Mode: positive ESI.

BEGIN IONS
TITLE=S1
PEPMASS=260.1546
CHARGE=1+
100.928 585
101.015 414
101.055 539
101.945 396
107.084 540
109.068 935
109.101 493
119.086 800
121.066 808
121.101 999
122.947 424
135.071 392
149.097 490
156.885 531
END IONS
Unknown. It comes off at 7.6 min.

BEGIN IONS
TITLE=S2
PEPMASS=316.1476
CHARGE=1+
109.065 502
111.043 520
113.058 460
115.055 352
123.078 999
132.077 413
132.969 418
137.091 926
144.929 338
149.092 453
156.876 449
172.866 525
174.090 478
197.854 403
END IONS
Fragments with one fitting formula: 149.092 C5H13N2O3+, 109.065 C7H9O+. It comes off at 7.3 min.

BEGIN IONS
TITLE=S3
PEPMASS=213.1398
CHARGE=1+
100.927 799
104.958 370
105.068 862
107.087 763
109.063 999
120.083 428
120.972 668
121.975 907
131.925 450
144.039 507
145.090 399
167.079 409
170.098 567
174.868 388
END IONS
Unassigned. It comes off at 7.1 min.

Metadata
Instrument: 6530 QTOF/MS
Run type: blank
Data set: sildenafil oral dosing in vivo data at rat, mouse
Keywords: sildenafil, in vivo, oral dosing, rat, mouse
